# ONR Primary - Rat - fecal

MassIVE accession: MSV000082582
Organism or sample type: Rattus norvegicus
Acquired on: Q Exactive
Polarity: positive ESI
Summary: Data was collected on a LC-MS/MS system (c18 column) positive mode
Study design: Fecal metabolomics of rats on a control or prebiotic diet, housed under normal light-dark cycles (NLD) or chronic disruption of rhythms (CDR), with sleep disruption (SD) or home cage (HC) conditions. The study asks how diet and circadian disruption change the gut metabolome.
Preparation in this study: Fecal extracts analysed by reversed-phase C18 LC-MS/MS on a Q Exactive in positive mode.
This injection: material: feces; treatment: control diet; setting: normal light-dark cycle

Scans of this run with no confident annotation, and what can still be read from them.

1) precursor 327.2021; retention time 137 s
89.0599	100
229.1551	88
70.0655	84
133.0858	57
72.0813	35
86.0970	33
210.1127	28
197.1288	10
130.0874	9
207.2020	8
Fragments with one fitting formula: 133.0858 C6H13O3+, 89.0599 C4H9O2+, 86.0970 C5H12N+, 72.0813 C4H10N+, 70.0655 C4H8N+. Often a marker: 133.0858 (polyethylene glycol unit), 89.0599 (polyethylene glycol unit), 86.0970 (leucine or isoleucine immonium); isomers are possible. Formula candidates: C15H27N4O4+ 0.73. If right, neutral C15H26N4O4, [M+H]+.

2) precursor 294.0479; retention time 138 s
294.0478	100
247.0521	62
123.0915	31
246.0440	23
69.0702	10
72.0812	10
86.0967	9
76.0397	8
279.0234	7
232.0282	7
Mass differences fit CH4S to 246.0440. Best ion formula, uncertain: C11H12N5OS2+. A better scan would help confirm this. Estimated probability 0.79.
Structure candidates for C11H11N5OS2 [M+H]+, most likely first: CSc1csc(Cc2nc3nc(N)[nH]c(=O)c3[nH]2)c1, p=24%; none of these, p=76%

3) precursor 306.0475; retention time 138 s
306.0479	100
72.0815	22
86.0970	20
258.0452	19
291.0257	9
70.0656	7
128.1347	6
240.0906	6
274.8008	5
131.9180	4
Mass differences fit CH4S to 258.0452. Fragments with one fitting formula: 86.0970 C5H12N+, 72.0815 C4H10N+, 70.0656 C4H8N+. Often a marker: 86.0970 (leucine or isoleucine immonium), 70.0656 (proline immonium); isomers are possible. Formula candidates: C13H18Cl2NOS+ 0.15.

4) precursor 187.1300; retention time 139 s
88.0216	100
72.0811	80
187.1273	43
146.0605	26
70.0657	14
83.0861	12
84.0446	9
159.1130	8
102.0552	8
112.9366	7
Fragments with one fitting formula: 159.1130 C7H15N2O2+.

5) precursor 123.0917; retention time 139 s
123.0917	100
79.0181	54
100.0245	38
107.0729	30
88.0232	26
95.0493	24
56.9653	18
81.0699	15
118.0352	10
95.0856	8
Best ion formula, uncertain: C7H11N2+. A better scan would help confirm this.

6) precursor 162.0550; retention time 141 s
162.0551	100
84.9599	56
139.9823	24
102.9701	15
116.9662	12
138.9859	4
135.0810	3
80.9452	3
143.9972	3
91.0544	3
Likely magnesium adduct ion: MgC3H12N3OS+. Estimated probability 0.56.

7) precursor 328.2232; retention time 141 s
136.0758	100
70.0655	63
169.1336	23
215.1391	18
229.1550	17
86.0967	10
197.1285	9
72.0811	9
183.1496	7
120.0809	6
Tentatively Ile-Pro-Val, CCC(C)C(N)C(=O)N1CCCC1C(=O)NC(C(=O)O)C(C)C or a related isomer (C16H29N3O4, [M+H]+). Estimated probability 0.52.

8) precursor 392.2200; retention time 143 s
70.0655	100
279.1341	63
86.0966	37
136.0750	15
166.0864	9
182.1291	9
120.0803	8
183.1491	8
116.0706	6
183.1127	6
Main product ions: 279.1341 C14H19N2O4+, 86.0966 C5H12N+, 70.0655 C4H8N+. Tentatively Ile-Pro-Tyr, CCC(C)C(N)C(=O)N1CCCC1C(=O)NC(Cc1ccc(O)cc1)C(=O)O or a related isomer (C20H29N3O5, [M+H]+). Likely class: Carboxylic acids and derivatives. Estimated probability 0.52.
Structure candidates for C20H29N3O5 [M+H]+, most likely first: Ile-Pro-Tyr, CCC(C)C(N)C(=O)N1CCCC1C(=O)NC(Cc1ccc(O)cc1)C(=O)O, p=29%; Leu-Pro-Tyr, CC(C)CC(N)C(=O)N1CCCC1C(=O)NC(Cc1ccc(O)cc1)C(=O)O, p=15%; none of these, p=56%

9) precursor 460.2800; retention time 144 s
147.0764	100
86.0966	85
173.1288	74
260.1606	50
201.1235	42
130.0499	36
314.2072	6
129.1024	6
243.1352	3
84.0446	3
Fragments with one fitting formula: 173.1288 C8H17N2O2+, 147.0764 C5H11N2O3+, 130.0499 C5H8NO3+, 129.1024 C6H13N2O+, 86.0966 C5H12N+. Often a marker: 86.0966 (leucine or isoleucine immonium); isomers are possible. Formula candidates: C25H38N3O5+ 0.59. If right, neutral C25H37N3O5, [M+H]+.

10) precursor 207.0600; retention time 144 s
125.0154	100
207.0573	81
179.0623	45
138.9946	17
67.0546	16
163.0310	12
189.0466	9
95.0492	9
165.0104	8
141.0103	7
Fragments with one fitting formula: 95.0492 C6H7O+, 67.0546 C5H7+.

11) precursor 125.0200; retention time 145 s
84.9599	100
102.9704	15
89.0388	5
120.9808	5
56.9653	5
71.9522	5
Likely inorganic or metal-containing ion. Estimated probability 0.80.

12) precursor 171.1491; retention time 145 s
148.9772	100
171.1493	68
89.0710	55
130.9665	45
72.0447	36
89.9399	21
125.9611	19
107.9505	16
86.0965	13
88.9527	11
Fragment formulas: 89.0710 C3H9N2O+, 86.0965 C5H12N+, 72.0447 C3H6NO+. Best ion formula, uncertain: C9H19N2O+. Some main peaks are unassigned, so the spectrum may be mixed.

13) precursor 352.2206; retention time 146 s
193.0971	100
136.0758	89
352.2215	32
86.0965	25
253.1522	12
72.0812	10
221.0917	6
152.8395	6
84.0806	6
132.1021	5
Tentatively Val-Val-Ile, CCC(C)C(NC(=O)C(NC(=O)C(N)C(C)C)C(C)C)C(=O)O or a related isomer (C16H31N3O4, [M+Na]+). This ion alone may not settle the call. Estimated probability 0.52.

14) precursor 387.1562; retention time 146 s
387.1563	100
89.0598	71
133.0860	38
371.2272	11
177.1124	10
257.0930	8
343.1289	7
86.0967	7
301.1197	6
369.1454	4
Fragments with one fitting formula: 133.0860 C6H13O3+, 89.0598 C4H9O2+, 86.0967 C5H12N+. Often a marker: 133.0860 (polyethylene glycol unit), 89.0598 (polyethylene glycol unit); isomers are possible. Formula candidates: C20H23N2O6+ 0.20.

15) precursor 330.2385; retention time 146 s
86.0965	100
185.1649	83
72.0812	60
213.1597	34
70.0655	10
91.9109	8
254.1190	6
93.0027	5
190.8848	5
Fragments: 213.1597 C11H21N2O2+, 185.1649 C10H21N2O+, 86.0965 C5H12N+, 72.0812 C4H10N+. C16H32N3O4+; most likely C16H31N3O4 as [M+H]+. No structure assigned. Estimated probability 0.98.
Structure candidates for C16H31N3O4 [M+H]+, most likely first: Leu-Val-Val, CC(C)CC(N)C(=O)NC(C(=O)NC(C(=O)O)C(C)C)C(C)C, p=11%; Ile-Val-Val, CCC(C)C(N)C(=O)NC(C(=O)NC(C(=O)O)C(C)C)C(C)C, p=5%; Val-Ile-Val, CCC(C)C(NC(=O)C(N)C(C)C)C(=O)NC(C(=O)O)C(C)C, p=5%; Val-Leu-Val, CC(C)CC(NC(=O)C(N)C(C)C)C(=O)NC(C(=O)O)C(C)C, p=3%; none of these, p=76%
